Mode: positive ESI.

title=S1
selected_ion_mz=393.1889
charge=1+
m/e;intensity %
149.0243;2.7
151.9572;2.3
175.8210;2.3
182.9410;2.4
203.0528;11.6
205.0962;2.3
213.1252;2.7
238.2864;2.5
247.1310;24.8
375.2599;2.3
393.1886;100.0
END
Precursor loses C6H10O4 to 247.1310, C6H12O6 to 213.1252. Assigned ions: 247.1310 C13H20NaO3+, 213.1252 C13H18NaO+, 203.0528 C6H12NaO6+, 149.0243 C8H5O3+. Tentative composition C19H30NaO7+. Retention 3.0 min.

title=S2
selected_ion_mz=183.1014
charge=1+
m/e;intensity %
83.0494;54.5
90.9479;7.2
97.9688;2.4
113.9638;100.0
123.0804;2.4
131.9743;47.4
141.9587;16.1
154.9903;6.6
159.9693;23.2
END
Likely inorganic or metal-containing ion. Retention 3.6 min.

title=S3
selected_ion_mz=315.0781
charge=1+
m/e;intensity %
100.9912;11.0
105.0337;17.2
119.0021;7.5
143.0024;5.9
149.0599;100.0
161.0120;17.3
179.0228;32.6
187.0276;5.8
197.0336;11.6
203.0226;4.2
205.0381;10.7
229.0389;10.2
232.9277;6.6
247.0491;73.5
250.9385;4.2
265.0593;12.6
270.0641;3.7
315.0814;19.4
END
Reads as calcium adduct ion (CaC15H17NO4+). Retention 2.8 min.

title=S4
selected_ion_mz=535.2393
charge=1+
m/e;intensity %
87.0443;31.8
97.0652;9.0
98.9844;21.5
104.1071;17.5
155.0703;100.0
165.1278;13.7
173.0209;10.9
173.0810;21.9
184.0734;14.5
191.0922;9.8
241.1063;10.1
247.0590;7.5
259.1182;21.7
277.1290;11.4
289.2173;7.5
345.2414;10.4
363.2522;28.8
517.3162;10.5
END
Main product ions: 277.1290 C12H21O7+, 259.1182 C12H19O6+, 173.0810 C8H13O4+, 165.1278 C11H17O+, 155.0703 C8H11O3+, 87.0443 C4H7O2+. Tentatively CC(O)CC(=O)OC(C)CC(=O)OC(C)CC(=O)OC(C)CC(=O)OC(C)CC(=O)OC(C)CC(=O)O or a related isomer (C24H38O13, [M+H]+). Likely class: Carboxylic acids and derivatives. Retention 3.9 min.
Ranked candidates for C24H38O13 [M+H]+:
  CC(O)CC(=O)OC(C)CC(=O)OC(C)CC(=O)OC(C)CC(=O)OC(C)CC(=O)OC(C)CC(=O)O (39%)
  other (61%)

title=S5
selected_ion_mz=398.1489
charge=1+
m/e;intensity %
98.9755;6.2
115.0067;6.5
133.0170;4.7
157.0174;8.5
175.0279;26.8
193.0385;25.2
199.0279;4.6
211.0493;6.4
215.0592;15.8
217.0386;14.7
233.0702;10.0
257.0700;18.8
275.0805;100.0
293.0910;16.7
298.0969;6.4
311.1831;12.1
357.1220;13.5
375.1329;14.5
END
Likely metal adduct ion. Retention 3.6 min.

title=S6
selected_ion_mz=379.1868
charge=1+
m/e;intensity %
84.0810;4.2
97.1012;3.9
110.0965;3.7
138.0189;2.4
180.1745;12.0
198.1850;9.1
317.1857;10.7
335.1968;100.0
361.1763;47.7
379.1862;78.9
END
Precursor loses H2O to 361.1763, CO2 to 335.1968. Main product ions: 361.1763 C19H25N2O5+, 335.1968 C18H27N2O4+, 317.1857 C18H25N2O3+, 180.1745 C12H22N+. Tentative composition C19H27N2O6+. Retention 2.7 min.

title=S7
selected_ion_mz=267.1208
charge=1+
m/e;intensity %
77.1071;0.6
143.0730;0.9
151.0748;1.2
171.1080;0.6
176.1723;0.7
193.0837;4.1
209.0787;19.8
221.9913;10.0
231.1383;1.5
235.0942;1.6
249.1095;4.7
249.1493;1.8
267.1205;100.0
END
Precursor loses H2O to 249.1095. Fragments: 249.1095 C12H18NaO4+, 209.0787 C9H14NaO4+. Tentative composition C12H20NaO5+. Retention 3.0 min.

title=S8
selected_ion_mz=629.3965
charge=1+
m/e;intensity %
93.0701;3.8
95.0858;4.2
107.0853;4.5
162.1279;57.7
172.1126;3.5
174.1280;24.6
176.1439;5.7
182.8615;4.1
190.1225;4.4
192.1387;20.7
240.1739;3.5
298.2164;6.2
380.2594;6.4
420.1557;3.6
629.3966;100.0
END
Small ions: 174.1280 C12H16N+, 162.1279 C11H16N+, 107.0853 C8H11+, 95.0858 C7H11+, 93.0701 C7H9+. Tentative formulas, best first: C39H53N2O5+ (score 0.10, explains 90%). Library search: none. Retention 3.9 min.

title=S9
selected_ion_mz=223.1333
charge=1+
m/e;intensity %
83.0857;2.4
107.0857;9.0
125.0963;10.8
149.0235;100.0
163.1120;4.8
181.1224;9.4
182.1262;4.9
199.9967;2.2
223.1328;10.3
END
Main product ions: 181.1224 C11H17O2+, 125.0963 C8H13O+. Composition C13H19O3+; not identified further. Much of the strong signal is not assigned to this ion. Retention 3.8 min.

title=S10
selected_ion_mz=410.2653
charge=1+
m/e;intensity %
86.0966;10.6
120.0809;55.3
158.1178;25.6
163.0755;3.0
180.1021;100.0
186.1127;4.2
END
Fragments: 186.1127 C9H16NO3+, 180.1021 C10H14NO2+, 158.1178 C8H16NO2+, 120.0809 C8H10N+, 86.0966 C5H12N+. Tentative composition C21H36N3O5+. Likely class: Carboxylic acids and derivatives. Retention 3.6 min.
Ranked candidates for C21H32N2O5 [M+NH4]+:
  COC(=O)C(Cc1ccccc1)NC(=O)C(CC(C)C)NC(=O)OC(C)(C)C (14%)
  COC(=O)C(Cc1ccccc1)NC(=O)C(CC(C)C)NC(=O)C(O)C(C)C (in silico) (5%)
  other (81%)

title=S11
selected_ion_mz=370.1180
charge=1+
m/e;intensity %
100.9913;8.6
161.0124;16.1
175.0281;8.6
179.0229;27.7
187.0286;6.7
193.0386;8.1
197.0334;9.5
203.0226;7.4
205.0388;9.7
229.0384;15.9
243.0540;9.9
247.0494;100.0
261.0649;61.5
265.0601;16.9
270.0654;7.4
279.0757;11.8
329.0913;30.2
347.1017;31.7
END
Likely metal adduct ion. Retention 3.1 min.

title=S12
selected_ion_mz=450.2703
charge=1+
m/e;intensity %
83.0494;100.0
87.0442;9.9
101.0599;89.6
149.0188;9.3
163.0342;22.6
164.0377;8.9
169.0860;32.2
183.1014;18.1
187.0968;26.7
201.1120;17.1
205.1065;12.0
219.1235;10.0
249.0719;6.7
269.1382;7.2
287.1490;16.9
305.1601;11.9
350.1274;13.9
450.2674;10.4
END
Fragments: 187.0968 C9H15O4+, 169.0860 C9H13O3+, 101.0599 C5H9O2+, 83.0494 C5H7O+. Likely formula C21H36O9 ([M+NH4]+, ion C21H40NO9+). Retention 3.9 min.

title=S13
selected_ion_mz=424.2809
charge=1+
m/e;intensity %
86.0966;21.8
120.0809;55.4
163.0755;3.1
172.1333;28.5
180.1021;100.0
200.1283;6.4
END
Assigned ions: 180.1021 C10H14NO2+, 172.1333 C9H18NO2+, 120.0809 C8H10N+, 86.0966 C5H12N+. Likely formula C22H34N2O5 ([M+NH4]+, ion C22H38N3O5+). Likely class: Carboxylic acids and derivatives. Retention 3.8 min.

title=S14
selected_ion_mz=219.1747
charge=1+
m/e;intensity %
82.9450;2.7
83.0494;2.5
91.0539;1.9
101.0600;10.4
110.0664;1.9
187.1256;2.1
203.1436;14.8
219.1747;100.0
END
Assigned ions: 203.1436 C14H19O+, 91.0539 C7H7+, 83.0494 C5H7O+. Tentative composition C15H23O+. Retention 3.7 min.

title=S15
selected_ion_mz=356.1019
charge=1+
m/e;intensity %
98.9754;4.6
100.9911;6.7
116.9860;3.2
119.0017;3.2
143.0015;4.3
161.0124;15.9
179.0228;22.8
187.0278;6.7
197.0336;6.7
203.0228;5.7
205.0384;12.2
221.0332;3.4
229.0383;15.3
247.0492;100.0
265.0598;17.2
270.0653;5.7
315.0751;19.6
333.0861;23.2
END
Likely metal adduct ion. Retention 2.8 min.

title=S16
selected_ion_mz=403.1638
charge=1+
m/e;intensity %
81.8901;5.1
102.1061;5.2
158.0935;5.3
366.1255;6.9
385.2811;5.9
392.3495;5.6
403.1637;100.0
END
Composition C19H28KN2O5+; not identified further. This ion alone may not settle the call. Retention 3.6 min.

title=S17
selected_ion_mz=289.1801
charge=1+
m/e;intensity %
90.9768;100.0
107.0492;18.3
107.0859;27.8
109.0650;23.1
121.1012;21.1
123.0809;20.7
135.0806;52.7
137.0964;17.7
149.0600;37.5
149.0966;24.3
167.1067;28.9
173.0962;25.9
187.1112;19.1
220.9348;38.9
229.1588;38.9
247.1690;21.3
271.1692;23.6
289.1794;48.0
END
Precursor loses H2O to 271.1692, C2H2O to 247.1690, C2H4O2 to 229.1588. Fragment formulas: 229.1588 C16H21O+, 135.0806 C9H11O+. Likely formula C18H24O3 ([M+H]+, ion C18H25O3+). Retention 4.0 min.

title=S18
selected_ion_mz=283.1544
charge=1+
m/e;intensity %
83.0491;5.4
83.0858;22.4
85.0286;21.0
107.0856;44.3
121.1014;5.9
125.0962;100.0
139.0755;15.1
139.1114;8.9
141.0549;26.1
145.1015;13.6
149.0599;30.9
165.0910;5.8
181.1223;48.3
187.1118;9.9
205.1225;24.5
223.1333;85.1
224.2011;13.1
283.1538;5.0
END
Precursor loses C2H4O2 to 223.1333. Main product ions: 223.1333 C13H19O3+, 181.1223 C11H17O2+, 149.0599 C9H9O2+, 141.0549 C7H9O3+, 125.0962 C8H13O+, 107.0856 C8H11+. Likely formula C15H22O5 ([M+H]+, ion C15H23O5+). Retention 3.8 min.

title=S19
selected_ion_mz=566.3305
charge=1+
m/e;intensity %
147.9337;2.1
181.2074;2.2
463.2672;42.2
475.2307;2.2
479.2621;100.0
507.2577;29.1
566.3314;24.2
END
Precursor loses C3H9N to 507.2577. Tentative formulas, best first: C34H48NO4S+ (score 0.25, explains 72%). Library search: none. Retention 3.9 min.

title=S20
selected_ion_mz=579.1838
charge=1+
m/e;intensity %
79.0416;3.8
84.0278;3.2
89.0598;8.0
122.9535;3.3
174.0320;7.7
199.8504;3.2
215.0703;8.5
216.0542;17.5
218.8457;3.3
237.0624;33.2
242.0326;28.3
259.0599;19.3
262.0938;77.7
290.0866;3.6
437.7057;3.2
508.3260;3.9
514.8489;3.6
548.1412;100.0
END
Precursor loses CH5N to 548.1412. Small ions: 89.0598 C4H9O2+. Tentative formulas, best first: C26H31N2O13+ (score 0.20, explains 78%). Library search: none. Retention 2.7 min.

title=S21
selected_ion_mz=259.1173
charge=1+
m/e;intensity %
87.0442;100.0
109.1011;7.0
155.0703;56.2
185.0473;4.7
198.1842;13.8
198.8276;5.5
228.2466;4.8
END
Assigned ions: 155.0703 C8H11O3+, 109.1011 C8H13+, 87.0442 C4H7O2+. Tentative composition C12H19O6+. Retention 3.5 min.
Ranked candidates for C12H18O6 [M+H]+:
  CC(=O)C1(C)CC2(O)OC(C)(C(C)=O)OC2(C)O1 (10%)
  4,8,12-trimethyl-1,5,9-trioxacyclododecane-2,6,10-trione, CC1CC(=O)OC(C)CC(=O)OC(C)CC(=O)O1 (6%)
  other (84%)

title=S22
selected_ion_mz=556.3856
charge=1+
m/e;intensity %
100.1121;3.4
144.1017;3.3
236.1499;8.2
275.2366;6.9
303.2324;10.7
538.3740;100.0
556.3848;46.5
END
Precursor loses H2O to 538.3740. Main product ions: 538.3740 C30H52NO7+, 303.2324 C20H31O2+. Tentative composition C30H54NO8+. Retention 3.7 min.

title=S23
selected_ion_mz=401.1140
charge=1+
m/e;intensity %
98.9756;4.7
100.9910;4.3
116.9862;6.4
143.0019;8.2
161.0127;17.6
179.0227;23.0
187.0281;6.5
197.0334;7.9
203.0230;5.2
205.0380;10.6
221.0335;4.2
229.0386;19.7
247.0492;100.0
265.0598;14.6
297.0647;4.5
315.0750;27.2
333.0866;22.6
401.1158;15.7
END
Likely metal adduct ion. Retention 3.2 min.

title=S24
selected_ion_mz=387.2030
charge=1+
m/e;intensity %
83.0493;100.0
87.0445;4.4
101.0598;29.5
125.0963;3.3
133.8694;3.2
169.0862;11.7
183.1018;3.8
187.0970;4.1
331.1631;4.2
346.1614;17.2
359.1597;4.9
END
Tentative composition C19H31O8+. This ion alone may not settle the call. Retention 3.9 min.

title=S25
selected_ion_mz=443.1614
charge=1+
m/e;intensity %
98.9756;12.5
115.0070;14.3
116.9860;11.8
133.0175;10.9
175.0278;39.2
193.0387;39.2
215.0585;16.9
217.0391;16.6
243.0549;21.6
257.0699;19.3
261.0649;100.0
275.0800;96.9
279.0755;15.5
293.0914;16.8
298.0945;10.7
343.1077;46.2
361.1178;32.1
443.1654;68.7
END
Tentative formulas, best first: C23H24FN2O6+ (score 0.13, explains 93%). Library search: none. Retention 3.9 min.

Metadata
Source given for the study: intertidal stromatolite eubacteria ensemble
MS platform: Q Exactive
Preparation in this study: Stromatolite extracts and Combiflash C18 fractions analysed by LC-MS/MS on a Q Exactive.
Setting: intertidal pool
Material: stromatolite
Flag: 7
Study: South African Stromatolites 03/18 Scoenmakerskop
